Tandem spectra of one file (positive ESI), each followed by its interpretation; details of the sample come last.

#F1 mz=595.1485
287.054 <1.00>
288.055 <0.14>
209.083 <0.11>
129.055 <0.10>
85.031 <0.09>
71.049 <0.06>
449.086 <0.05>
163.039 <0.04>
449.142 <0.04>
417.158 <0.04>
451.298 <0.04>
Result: Tentatively Tiliroside, O=C(C=Cc1ccc(O)cc1)OCC1OC(Oc2c(-c3ccc(O)cc3)oc3cc(O)cc(O)c3c2=O)C(O)C(O)C1O or a related isomer (C30H26O13, [M+H]+). Likely class: Flavonoids. Retention time: 6.2 min.
Assigned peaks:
  m/z 449.086 C24H17O9+
  m/z 287.054 C15H11O6+
  m/z 209.083 C11H13O4+
  m/z 163.039 C9H7O3+
  m/z 129.055 C6H9O3+
  m/z 71.049 C4H7O+
Possible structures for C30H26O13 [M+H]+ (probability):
  Tiliroside, O=C(C=Cc1ccc(O)cc1)OCC1OC(Oc2c(-c3ccc(O)cc3)oc3cc(O)cc(O)c3c2=O)C(O)C(O)C1O: 0.38
  not listed: 0.62

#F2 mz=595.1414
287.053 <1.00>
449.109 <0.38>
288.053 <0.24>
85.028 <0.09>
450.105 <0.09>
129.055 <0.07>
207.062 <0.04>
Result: Likely formula C30H26O13 ([M+H]+, ion C30H27O13+). Retention time: 5.4 min.
Assigned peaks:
  m/z 449.109 C21H21O11+
  m/z 287.053 C15H11O6+
  m/z 129.055 C6H9O3+
  m/z 85.028 C4H5O2+
Possible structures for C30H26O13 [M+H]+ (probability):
  Tiliroside, O=C(C=Cc1ccc(O)cc1)OCC1OC(Oc2c(-c3ccc(O)cc3)oc3cc(O)cc(O)c3c2=O)C(O)C(O)C1O: 0.10
  buddlenoid A, O=C(C=Cc1ccc(O)cc1)OCC1OC(Oc2cc(O)c3c(=O)c(O)c(-c4ccc(O)cc4)oc3c2)C(O)C(O)C1O: 0.05
  O=C(C=Cc1ccc(O)cc1)OCC1OC(Oc2cc3c(O)cc(=O)cc-3oc2-c2ccc(O)c(O)c2)C(O)C(O)C1O: 0.04
  7-O-(4-Hydroxycinnamoyl) astragalin, O=C(C=Cc1ccc(O)cc1)Oc1cc(O)c2c(=O)c(OC3OC(CO)C(O)C(O)C3O)c(-c3ccc(O)cc3)oc2c1: 0.03
  not listed: 0.78

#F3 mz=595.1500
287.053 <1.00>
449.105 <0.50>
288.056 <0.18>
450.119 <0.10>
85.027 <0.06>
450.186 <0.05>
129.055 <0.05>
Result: Likely formula C30H26O13 ([M+H]+, ion C30H27O13+). Likely class: Flavonoids. Retention time: 5.7 min.
Assigned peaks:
  m/z 287.053 C15H11O6+
  m/z 129.055 C6H9O3+
  m/z 85.027 C4H5O2+
Possible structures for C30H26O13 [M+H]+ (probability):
  Tiliroside, O=C(C=Cc1ccc(O)cc1)OCC1OC(Oc2c(-c3ccc(O)cc3)oc3cc(O)cc(O)c3c2=O)C(O)C(O)C1O: 0.10
  buddlenoid A, O=C(C=Cc1ccc(O)cc1)OCC1OC(Oc2cc(O)c3c(=O)c(O)c(-c4ccc(O)cc4)oc3c2)C(O)C(O)C1O: 0.05
  O=C(C=Cc1ccc(O)cc1)OCC1OC(Oc2cc3c(O)cc(=O)cc-3oc2-c2ccc(O)c(O)c2)C(O)C(O)C1O: 0.04
  7-O-(4-Hydroxycinnamoyl) astragalin, O=C(C=Cc1ccc(O)cc1)Oc1cc(O)c2c(=O)c(OC3OC(CO)C(O)C(O)C3O)c(-c3ccc(O)cc3)oc2c1: 0.03
  not listed: 0.78

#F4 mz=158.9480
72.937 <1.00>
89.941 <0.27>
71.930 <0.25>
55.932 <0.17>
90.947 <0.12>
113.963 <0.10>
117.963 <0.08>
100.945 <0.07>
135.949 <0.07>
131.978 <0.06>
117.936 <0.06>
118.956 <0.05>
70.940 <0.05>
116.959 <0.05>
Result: Reads as inorganic or metal-containing ion. Retention time: 27.8 min.

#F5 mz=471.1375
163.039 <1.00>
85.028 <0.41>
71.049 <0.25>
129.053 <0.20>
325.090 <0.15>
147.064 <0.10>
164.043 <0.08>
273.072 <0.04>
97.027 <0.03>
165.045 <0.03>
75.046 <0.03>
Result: Reads as metal adduct ion. Retention time: 5.9 min.

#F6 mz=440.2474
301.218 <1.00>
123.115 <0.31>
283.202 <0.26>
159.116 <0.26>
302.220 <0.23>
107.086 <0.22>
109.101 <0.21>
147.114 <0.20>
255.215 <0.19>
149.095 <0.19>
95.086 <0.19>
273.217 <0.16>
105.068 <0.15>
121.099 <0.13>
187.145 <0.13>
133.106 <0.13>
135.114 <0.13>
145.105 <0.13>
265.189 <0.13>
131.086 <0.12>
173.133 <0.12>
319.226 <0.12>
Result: Ion formula probably C23H38NO5S+. Retention time: 12.6 min.
Assigned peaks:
  m/z 283.202 C20H27O+
  m/z 255.215 C16H31S+
  m/z 173.133 C13H17+
  m/z 159.116 C12H15+
  m/z 149.095 C10H13O+
  m/z 145.105 C8H17S+
  m/z 133.106 C7H17S+
  m/z 131.086 C10H11+
  m/z 123.115 C9H15+
  m/z 109.101 C8H13+
  m/z 107.086 C8H11+
  m/z 105.068 C8H9+
  m/z 95.086 C7H11+

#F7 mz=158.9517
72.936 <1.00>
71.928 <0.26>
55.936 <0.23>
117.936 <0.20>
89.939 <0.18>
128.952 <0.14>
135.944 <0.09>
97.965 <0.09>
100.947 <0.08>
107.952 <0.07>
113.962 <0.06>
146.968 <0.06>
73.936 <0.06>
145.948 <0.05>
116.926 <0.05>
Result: Reads as inorganic or metal-containing ion. Retention time: 27.9 min.

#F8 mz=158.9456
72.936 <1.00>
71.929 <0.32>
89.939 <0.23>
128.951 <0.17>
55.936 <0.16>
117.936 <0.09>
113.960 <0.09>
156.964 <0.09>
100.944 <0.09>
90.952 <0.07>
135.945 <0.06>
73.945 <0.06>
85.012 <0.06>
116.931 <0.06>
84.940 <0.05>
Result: Reads as inorganic or metal-containing ion. Retention time: 27.8 min.

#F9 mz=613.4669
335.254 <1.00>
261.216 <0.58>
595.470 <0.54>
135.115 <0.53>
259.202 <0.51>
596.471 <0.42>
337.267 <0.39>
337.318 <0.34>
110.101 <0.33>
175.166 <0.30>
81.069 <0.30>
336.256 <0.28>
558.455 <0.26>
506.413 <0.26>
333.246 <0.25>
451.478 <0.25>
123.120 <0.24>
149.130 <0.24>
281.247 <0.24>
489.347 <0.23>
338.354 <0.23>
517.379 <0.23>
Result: Ion formula probably C35H65O8+. This scan alone may not settle the call. Retention time: 23.5 min.

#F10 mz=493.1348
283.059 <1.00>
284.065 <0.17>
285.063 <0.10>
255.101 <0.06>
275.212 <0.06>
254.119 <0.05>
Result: Ion formula probably C23H25O12+. Retention time: 10.5 min.
Assigned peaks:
  m/z 283.059 C16H11O5+
  m/z 255.101 C16H15O3+

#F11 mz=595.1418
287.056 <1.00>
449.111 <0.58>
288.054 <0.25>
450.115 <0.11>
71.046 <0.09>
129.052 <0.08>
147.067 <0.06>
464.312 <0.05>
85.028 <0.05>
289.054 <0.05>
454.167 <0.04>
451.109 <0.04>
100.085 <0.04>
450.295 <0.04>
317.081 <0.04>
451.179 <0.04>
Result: Likely formula C30H26O13 ([M+H]+, ion C30H27O13+). Retention time: 5.8 min.
Assigned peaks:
  m/z 449.111 C21H21O11+
  m/z 289.054 C11H13O9+
  m/z 287.056 C15H11O6+
  m/z 147.067 C6H11O4+
  m/z 85.028 C4H5O2+
Possible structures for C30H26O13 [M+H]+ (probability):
  Tiliroside, O=C(C=Cc1ccc(O)cc1)OCC1OC(Oc2c(-c3ccc(O)cc3)oc3cc(O)cc(O)c3c2=O)C(O)C(O)C1O: 0.10
  buddlenoid A, O=C(C=Cc1ccc(O)cc1)OCC1OC(Oc2cc(O)c3c(=O)c(O)c(-c4ccc(O)cc4)oc3c2)C(O)C(O)C1O: 0.05
  O=C(C=Cc1ccc(O)cc1)OCC1OC(Oc2cc3c(O)cc(=O)cc-3oc2-c2ccc(O)c(O)c2)C(O)C(O)C1O: 0.04
  7-O-(4-Hydroxycinnamoyl) astragalin, O=C(C=Cc1ccc(O)cc1)Oc1cc(O)c2c(=O)c(OC3OC(CO)C(O)C(O)C3O)c(-c3ccc(O)cc3)oc2c1: 0.03
  not listed: 0.78

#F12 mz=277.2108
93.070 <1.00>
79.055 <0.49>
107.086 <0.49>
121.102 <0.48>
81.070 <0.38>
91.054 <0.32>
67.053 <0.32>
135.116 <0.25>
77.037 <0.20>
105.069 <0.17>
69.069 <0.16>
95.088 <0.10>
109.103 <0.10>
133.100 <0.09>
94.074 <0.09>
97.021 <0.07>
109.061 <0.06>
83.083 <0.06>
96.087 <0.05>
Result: Ion formula probably C16H30NaO2+. Retention time: 15.0 min.
Assigned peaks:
  m/z 121.102 C9H13+
  m/z 109.061 C5H10NaO+
  m/z 107.086 C8H11+
  m/z 93.070 C7H9+
  m/z 91.054 C7H7+
  m/z 81.070 C6H9+
  m/z 79.055 C6H7+
  m/z 69.069 C5H9+

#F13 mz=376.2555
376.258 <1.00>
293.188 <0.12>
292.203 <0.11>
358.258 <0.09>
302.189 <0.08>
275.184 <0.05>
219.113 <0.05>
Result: Ion formula probably C21H34N3O3+. This scan alone may not settle the call. Retention time: 23.8 min.

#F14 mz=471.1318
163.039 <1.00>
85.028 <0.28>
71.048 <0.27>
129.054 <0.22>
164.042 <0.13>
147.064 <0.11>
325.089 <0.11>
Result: Reads as metal adduct ion. Retention time: 5.9 min.

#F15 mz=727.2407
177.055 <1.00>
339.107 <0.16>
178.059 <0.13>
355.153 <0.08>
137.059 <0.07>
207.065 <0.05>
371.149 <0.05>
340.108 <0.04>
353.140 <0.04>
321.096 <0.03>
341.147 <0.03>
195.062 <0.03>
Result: Ion formula probably C33H43O18+. Retention time: 8.9 min.
Assigned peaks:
  m/z 371.149 C21H23O6+
  m/z 355.153 C21H23O5+
  m/z 339.107 C16H19O8+
  m/z 207.065 C11H11O4+
  m/z 177.055 C10H9O3+
  m/z 137.059 C8H9O2+

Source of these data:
MS platform: micrOTOF-Q II
Study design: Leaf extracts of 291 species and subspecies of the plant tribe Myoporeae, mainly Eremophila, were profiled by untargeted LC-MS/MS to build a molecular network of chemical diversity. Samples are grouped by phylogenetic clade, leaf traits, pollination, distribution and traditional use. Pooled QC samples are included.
Run type: pooled QC
Project: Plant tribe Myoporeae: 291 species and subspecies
